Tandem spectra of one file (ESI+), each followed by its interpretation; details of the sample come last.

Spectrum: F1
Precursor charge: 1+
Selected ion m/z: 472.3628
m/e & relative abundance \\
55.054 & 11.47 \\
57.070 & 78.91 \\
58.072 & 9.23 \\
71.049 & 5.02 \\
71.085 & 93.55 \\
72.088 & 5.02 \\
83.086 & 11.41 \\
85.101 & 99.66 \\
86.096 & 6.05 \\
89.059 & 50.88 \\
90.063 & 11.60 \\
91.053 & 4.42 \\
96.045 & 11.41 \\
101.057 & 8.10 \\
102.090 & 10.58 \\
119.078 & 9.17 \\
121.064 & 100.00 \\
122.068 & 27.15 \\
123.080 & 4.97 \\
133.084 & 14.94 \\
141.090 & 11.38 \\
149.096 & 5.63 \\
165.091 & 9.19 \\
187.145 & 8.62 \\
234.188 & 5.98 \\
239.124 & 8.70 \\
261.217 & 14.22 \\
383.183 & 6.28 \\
Tentative composition C26H50NO6+. Estimated probability 0.63. Retention 297 s.
Structure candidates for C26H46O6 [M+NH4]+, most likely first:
- 14% 1,2-bis[2-(2-hexoxyethoxy)ethoxy]benzene, CCCCCCOCCOCCOc1ccccc1OCCOCCOCCCCCC
- 7% CCCCCCCCCCOCCOCCOCCOCCOCCOc1ccccc1
- 79% other
Fragment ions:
- 55.054 C4H7+
- 57.070 C4H9+
- 71.049 C4H7O+
- 71.085 C5H11+
- 83.086 C6H11+
- 85.101 C6H13+
- 86.096 C5H12N+
- 96.045 C5H6NO+
- 121.064 C8H9O+
- 123.080 C8H11O+
- 141.090 C8H13O2+
- 149.096 C10H13O+
- 165.091 C10H13O2+

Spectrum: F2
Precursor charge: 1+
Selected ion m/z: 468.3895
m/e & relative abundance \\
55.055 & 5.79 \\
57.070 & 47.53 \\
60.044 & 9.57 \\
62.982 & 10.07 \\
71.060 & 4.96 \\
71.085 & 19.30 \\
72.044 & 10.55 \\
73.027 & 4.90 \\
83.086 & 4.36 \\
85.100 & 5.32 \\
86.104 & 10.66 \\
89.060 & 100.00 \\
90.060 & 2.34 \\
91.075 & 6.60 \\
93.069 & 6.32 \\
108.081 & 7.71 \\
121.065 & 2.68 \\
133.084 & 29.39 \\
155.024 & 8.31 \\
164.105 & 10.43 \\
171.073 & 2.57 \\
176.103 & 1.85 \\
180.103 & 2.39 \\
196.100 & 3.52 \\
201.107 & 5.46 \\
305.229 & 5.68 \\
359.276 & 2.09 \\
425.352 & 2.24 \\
[M+NH4]+ of C24H50O7; a weak lead is Hexaethylene glycol monododecyl ether, CCCCCCCCCCCCOCCOCCOCCOCCOCCOCCO or something close to it. Likely class: Organooxygen compounds. Estimated probability 0.55. Retention 289 s.
Structure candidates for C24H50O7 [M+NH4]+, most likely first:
- 55% Hexaethylene glycol monododecyl ether, CCCCCCCCCCCCOCCOCCOCCOCCOCCOCCO
- 45% other
Fragment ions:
- 55.055 C4H7+
- 57.070 C4H9+
- 71.085 C5H11+
- 83.086 C6H11+
- 85.100 C6H13+
- 91.075 C4H11O2+
- 93.069 C7H9+

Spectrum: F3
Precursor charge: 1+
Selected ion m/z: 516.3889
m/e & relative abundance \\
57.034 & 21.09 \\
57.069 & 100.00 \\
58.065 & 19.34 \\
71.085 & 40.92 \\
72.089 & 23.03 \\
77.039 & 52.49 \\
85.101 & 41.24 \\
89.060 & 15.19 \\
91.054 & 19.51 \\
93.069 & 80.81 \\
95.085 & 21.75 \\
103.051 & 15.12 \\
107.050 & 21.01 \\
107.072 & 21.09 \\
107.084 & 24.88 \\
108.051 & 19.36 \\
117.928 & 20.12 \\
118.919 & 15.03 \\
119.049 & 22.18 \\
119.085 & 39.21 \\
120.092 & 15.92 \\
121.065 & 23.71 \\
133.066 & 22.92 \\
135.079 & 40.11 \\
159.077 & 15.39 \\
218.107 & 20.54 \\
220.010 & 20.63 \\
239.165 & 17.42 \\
C28H54NO7+; most likely C28H50O7 as [M+NH4]+. No structure assigned. A better scan would help confirm this. Estimated probability 0.91. Retention 294 s.
Structure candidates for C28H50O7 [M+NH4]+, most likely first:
- 18% CCCCCCCCCCc1ccc(OCCOCCOCCOCCOCCOCCO)cc1
- 82% other
Fragment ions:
- 57.034 C3H5O+
- 57.069 C4H9+
- 71.085 C5H11+
- 77.039 C6H5+
- 85.101 C6H13+
- 91.054 C7H7+
- 93.069 C7H9+
- 95.085 C7H11+
- 119.049 C8H7O+
- 119.085 C9H11+
- 120.092 C9H12+•
- 121.065 C8H9O+
- 239.165 C14H23O3+

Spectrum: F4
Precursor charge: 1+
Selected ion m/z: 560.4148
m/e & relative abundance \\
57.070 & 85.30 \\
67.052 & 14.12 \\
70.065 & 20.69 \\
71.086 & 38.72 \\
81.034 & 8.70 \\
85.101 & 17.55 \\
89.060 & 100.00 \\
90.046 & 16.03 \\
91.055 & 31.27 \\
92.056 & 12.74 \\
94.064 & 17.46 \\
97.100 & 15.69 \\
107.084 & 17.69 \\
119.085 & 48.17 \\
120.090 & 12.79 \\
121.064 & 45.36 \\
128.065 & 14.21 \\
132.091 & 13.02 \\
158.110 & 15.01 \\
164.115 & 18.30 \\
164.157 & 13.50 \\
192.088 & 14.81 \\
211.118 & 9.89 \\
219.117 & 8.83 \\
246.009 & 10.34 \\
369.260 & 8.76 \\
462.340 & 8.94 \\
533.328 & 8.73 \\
Composition C30H58NO8+; not identified further. A better scan would help confirm this. Estimated probability 0.96. Retention 290 s.
Fragment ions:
- 57.070 C4H9+
- 71.086 C5H11+
- 81.034 C5H5O+
- 85.101 C6H13+
- 90.046 C7H6+•
- 91.055 C7H7+
- 97.100 C7H13+
- 119.085 C9H11+
- 121.064 C8H9O+
- 158.110 C12H14+•
- 211.118 C8H19O6+
- 219.117 C17H15+
- 462.340 C24H48NO7+ (loss of C6H10O)

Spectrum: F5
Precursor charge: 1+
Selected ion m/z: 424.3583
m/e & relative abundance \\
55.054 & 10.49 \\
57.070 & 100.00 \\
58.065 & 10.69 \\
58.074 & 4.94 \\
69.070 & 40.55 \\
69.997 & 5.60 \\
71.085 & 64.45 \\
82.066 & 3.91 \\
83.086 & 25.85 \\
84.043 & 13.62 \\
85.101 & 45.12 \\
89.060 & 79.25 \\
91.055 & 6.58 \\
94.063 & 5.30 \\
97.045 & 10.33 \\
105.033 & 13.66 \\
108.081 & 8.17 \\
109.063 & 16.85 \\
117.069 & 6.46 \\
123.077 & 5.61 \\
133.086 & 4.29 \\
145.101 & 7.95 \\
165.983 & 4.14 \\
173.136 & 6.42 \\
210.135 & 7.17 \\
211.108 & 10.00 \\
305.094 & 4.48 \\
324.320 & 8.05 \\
Fragments with one fitting formula: 145.101 C11H13+, 117.069 C9H9+, 108.081 C7H10N+, 91.055 C7H7+, 89.060 C4H9O2+, 85.101 C6H13+, 71.085 C5H11+, 69.070 C5H9+, 58.065 C3H8N+, 57.070 C4H9+, 55.054 C4H7+. Often a marker: 89.060 (polyethylene glycol unit); isomers are possible. Retention 292 s.

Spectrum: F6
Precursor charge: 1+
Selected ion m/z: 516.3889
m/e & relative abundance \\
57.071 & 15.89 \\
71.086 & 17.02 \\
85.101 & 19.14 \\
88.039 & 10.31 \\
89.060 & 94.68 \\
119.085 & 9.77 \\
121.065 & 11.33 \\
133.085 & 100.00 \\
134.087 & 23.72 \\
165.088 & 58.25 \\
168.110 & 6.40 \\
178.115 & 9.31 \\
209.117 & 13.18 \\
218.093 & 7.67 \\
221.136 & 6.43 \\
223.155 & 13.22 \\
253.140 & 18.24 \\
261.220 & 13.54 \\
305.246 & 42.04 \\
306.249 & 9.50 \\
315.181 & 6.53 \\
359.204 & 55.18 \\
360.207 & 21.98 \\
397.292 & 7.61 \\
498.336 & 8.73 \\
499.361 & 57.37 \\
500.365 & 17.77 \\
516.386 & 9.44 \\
[M+NH4]+ of C28H50O7; a weak lead is CCCCCCCCCCc1ccc(OCCOCCOCCOCCOCCOCCO)cc1 or something close to it. Estimated probability 0.52. Retention 303 s.
Structure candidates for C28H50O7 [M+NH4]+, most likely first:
- 30% CCCCCCCCCCc1ccc(OCCOCCOCCOCCOCCOCCO)cc1
- 3% CCCCCCCC(C)(C)c1ccc(OCCOCCOCCOCCOCCOCCO)cc1 (in silico)
- 67% other
Fragment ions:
- 71.086 C5H11+
- 85.101 C6H13+
- 119.085 C9H11+
- 121.065 C8H9O+
- 209.117 C12H17O3+
- 223.155 C13H21NO2+•
- 261.220 C18H29O+
- 315.181 C16H27O6+
- 359.204 C18H31O7+
- 499.361 C28H51O7+ (loss of NH3)
- 516.386 precursor

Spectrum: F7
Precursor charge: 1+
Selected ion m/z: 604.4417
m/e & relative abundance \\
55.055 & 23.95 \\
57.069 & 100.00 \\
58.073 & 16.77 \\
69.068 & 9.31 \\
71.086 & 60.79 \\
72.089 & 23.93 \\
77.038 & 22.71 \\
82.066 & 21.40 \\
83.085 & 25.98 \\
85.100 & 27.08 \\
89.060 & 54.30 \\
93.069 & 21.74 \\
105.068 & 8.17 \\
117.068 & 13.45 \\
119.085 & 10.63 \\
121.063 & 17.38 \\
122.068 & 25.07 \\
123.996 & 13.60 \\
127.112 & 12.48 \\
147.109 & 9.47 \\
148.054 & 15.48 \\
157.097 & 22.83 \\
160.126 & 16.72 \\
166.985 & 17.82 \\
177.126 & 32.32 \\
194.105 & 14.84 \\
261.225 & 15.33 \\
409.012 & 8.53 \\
Tentative composition C32H62NO9+. A better scan would help confirm this. Estimated probability 0.80. Retention 289 s.
Structure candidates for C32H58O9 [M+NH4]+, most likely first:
- 15% CCCCCCCCCCOCCOCCOCCOCCOCCOCCOCCOCCOc1ccccc1
- 85% other
Fragment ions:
- 55.055 C4H7+
- 57.069 C4H9+
- 71.086 C5H11+
- 77.038 C6H5+
- 82.066 C5H8N+
- 83.085 C6H11+
- 93.069 C7H9+
- 119.085 C9H11+
- 127.112 C8H15O+

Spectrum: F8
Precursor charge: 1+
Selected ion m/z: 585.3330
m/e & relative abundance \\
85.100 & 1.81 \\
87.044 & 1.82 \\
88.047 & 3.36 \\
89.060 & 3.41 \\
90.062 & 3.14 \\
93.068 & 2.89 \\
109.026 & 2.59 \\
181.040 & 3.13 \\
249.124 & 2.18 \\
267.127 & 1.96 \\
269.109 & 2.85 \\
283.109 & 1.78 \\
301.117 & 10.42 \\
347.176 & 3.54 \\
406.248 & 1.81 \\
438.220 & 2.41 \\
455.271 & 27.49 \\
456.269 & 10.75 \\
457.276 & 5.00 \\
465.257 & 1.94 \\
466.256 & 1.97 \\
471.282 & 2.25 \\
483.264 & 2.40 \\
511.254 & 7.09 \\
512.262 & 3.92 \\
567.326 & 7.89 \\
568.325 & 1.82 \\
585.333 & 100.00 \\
Fragments with one fitting formula: 89.060 C4H9O2+, 87.044 C4H7O2+, 85.100 C6H13+. Retention 297 s.

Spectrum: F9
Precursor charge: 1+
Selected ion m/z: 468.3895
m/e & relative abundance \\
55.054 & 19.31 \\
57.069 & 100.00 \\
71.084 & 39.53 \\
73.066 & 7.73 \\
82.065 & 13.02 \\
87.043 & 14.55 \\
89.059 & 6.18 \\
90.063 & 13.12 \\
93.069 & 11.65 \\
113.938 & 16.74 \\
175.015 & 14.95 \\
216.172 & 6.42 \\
C24H54NO7+; most likely C24H50O7 as [M+NH4]+. No structure assigned. A better scan would help confirm this. Estimated probability 0.70. Retention 289 s.
Structure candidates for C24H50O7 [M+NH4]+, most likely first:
- 30% Hexaethylene glycol monododecyl ether, CCCCCCCCCCCCOCCOCCOCCOCCOCCOCCO
- 70% other
Fragment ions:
- 55.054 C4H7+
- 57.069 C4H9+
- 87.043 C4H7O2+

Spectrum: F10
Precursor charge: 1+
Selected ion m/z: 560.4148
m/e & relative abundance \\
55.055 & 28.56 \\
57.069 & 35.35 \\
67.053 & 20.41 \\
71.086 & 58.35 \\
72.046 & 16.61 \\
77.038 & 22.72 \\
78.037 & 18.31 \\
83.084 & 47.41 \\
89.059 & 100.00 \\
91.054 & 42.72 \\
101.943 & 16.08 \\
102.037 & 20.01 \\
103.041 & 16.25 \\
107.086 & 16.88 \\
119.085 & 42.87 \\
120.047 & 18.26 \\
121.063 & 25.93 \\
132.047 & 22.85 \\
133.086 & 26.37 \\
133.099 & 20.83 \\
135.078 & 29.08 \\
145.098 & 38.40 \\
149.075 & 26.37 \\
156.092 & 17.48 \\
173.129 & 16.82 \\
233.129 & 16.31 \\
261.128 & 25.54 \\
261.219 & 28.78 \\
Tentative composition C30H58NO8+. A better scan would help confirm this. Estimated probability 0.79. Retention 300 s.
Fragment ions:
- 55.055 C4H7+
- 57.069 C4H9+
- 71.086 C5H11+
- 77.038 C6H5+
- 83.084 C6H11+
- 91.054 C7H7+
- 107.086 C8H11+
- 119.085 C9H11+
- 261.128 C19H17O+

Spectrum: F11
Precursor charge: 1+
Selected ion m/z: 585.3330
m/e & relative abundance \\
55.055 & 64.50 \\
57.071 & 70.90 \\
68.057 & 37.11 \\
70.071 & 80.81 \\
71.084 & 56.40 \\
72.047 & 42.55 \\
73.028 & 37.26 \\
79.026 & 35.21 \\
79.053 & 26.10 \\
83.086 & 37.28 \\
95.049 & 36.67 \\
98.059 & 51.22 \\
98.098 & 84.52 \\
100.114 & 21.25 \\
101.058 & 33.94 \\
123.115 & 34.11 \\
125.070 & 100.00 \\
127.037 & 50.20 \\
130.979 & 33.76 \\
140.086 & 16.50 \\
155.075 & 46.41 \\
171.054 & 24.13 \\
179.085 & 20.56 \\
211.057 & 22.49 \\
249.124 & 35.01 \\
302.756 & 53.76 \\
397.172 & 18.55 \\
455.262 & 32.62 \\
Fragments with one fitting formula: 83.086 C6H11+, 79.053 C6H7+, 73.028 C3H5O2+, 57.071 C4H9+, 55.055 C4H7+. Retention 298 s.

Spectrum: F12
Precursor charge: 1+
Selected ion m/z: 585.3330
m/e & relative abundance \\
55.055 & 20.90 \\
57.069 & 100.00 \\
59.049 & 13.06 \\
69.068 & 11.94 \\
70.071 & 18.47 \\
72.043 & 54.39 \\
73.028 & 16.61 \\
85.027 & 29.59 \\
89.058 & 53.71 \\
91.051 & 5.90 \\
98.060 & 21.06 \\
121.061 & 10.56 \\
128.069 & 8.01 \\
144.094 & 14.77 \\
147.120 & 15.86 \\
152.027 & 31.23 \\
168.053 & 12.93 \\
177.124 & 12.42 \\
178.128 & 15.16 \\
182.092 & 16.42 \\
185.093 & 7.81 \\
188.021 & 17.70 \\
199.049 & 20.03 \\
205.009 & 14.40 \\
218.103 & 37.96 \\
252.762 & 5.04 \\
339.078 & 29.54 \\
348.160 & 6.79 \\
Fragments with one fitting formula: 73.028 C3H5O2+, 59.049 C3H7O+, 57.069 C4H9+, 55.055 C4H7+. Retention 300 s.

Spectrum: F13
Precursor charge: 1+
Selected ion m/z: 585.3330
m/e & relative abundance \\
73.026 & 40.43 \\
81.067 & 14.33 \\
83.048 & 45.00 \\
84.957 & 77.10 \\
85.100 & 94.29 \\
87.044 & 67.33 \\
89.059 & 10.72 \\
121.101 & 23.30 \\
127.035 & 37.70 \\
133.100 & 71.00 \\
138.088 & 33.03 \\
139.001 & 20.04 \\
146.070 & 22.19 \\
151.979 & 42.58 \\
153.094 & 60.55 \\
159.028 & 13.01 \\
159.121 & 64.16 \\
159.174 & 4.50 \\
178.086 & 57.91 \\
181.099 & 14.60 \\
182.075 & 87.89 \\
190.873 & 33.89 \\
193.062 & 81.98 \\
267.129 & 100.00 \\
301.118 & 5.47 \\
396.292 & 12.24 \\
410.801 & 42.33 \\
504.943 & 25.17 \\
Fragments with one fitting formula: 121.101 C9H13+, 89.059 C4H9O2+, 87.044 C4H7O2+. Retention 302 s.

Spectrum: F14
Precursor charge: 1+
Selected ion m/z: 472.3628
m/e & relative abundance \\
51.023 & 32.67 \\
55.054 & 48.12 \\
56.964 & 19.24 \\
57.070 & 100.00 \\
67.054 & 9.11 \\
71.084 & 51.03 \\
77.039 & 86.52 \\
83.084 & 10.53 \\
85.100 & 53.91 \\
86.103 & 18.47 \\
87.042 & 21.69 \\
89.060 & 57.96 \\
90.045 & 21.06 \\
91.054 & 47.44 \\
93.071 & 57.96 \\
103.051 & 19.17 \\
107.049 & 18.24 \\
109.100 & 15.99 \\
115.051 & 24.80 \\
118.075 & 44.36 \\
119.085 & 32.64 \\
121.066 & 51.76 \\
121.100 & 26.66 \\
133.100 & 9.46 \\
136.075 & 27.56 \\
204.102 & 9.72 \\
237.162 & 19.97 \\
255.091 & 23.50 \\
Composition C26H50NO6+; not identified further. Likely class: Benzene and substituted derivatives. A better scan would help confirm this. Estimated probability 0.96. Retention 296 s.
Fragment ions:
- 51.023 C4H3+
- 55.054 C4H7+
- 57.070 C4H9+
- 67.054 C5H7+
- 77.039 C6H5+
- 91.054 C7H7+
- 93.071 C7H9+
- 107.049 C7H7O+
- 119.085 C9H11+
- 204.102 C12H14NO2+

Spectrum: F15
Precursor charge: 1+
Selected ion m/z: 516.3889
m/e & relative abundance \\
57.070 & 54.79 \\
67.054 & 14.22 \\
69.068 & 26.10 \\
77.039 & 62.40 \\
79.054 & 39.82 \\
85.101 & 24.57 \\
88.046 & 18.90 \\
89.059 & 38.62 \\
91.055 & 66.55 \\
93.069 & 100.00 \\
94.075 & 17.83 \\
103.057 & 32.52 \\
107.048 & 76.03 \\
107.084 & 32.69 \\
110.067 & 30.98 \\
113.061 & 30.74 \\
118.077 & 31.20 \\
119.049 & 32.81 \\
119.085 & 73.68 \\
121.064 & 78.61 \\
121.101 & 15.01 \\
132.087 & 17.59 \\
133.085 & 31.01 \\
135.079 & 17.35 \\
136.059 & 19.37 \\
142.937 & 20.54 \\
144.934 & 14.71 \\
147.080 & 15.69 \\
C28H54NO7+; most likely C28H50O7 as [M+NH4]+. No structure assigned. A better scan would help confirm this. Estimated probability 0.92. Retention 300 s.
Structure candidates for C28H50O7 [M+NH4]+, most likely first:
- 18% CCCCCCCCCCc1ccc(OCCOCCOCCOCCOCCOCCO)cc1
- 82% other
Fragment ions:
- 57.070 C4H9+
- 67.054 C5H7+
- 77.039 C6H5+
- 79.054 C6H7+
- 85.101 C6H13+
- 91.055 C7H7+
- 93.069 C7H9+
- 107.048 C7H7O+
- 118.077 C9H10+•
- 119.049 C8H7O+
- 119.085 C9H11+
- 121.064 C8H9O+
- 121.101 C9H13+
- 147.080 C10H11O+

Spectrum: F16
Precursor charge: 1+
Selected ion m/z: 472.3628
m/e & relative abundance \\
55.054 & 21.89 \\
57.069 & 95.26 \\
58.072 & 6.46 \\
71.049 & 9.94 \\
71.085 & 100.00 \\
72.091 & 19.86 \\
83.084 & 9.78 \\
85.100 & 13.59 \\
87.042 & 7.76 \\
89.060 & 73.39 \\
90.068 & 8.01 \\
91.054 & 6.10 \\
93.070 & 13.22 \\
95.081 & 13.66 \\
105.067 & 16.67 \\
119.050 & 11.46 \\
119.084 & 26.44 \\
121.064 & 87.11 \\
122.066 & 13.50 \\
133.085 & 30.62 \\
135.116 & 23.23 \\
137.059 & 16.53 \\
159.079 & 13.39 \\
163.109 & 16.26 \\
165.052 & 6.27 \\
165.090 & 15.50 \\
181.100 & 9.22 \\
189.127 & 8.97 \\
Tentative composition C26H50NO6+. Estimated probability 0.60. Retention 302 s.
Fragment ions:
- 55.054 C4H7+
- 57.069 C4H9+
- 71.049 C4H7O+
- 71.085 C5H11+
- 85.100 C6H13+
- 91.054 C7H7+
- 93.070 C7H9+
- 119.050 C8H7O+
- 121.064 C8H9O+
- 137.059 C8H9O2+
- 165.090 C10H13O2+
- 181.100 C14H13+
- 189.127 C13H17O+

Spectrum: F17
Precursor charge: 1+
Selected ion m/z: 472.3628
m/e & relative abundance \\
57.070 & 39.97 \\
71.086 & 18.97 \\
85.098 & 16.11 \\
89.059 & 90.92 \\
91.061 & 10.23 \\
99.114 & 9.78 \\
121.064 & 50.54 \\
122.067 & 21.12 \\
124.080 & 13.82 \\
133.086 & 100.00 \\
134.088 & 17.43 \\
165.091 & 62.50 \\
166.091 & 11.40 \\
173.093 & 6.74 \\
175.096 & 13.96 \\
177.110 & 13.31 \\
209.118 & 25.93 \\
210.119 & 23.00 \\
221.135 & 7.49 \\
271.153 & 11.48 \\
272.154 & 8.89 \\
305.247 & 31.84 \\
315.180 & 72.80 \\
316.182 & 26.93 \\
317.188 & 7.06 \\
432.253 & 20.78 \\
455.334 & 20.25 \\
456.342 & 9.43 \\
C26H50NO6+; most likely C26H46O6 as [M+NH4]+. No structure assigned. Likely class: Benzene and substituted derivatives. Estimated probability 0.89. Retention 302 s.
Structure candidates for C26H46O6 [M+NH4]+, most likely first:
- 50% CCOCCOCCOCCOCCOCCOc1ccc(C(C)(C)CC(C)(C)C)cc1
- 50% other
Fragment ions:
- 57.070 C4H9+
- 71.086 C5H11+
- 121.064 C8H9O+
- 165.091 C10H13O2+
- 175.096 C8H15O4+
- 271.153 C14H23O5+
- 315.180 C16H27O6+
- 455.334 C26H47O6+ (loss of NH3)

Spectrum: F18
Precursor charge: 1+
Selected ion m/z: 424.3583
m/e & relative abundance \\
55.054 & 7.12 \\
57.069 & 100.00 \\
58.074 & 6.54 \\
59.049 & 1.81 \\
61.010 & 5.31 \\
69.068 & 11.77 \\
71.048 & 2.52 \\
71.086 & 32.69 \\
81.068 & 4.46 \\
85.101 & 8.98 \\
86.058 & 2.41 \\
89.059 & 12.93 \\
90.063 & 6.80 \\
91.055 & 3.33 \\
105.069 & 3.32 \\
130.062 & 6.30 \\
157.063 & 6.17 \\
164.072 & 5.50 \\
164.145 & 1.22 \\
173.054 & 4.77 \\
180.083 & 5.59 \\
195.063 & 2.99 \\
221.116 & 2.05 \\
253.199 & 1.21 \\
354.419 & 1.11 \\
Fragments with one fitting formula: 89.059 C4H9O2+, 85.101 C6H13+, 71.086 C5H11+, 57.069 C4H9+, 55.054 C4H7+. Retention 290 s.

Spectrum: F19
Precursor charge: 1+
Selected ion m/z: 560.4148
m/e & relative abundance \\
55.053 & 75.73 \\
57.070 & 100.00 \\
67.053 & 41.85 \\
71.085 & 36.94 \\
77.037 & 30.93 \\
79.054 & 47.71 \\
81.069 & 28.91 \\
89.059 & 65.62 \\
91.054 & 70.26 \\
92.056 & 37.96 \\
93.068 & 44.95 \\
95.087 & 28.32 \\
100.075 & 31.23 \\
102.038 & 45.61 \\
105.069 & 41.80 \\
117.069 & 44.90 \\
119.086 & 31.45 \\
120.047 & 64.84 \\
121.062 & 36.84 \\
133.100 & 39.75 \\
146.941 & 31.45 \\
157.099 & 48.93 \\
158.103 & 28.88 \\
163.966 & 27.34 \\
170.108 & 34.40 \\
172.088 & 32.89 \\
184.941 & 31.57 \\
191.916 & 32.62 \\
Composition C30H58NO8+; not identified further. A better scan would help confirm this. Retention 300 s.

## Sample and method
Source: Tunicata
Mass spectrometer: 6545 Q-TOF LC/MS
Preparation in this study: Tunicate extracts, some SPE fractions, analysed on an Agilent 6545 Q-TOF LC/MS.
Method: Agilent 6545 Q-TOF LC/MS
Material: tunicate
Title: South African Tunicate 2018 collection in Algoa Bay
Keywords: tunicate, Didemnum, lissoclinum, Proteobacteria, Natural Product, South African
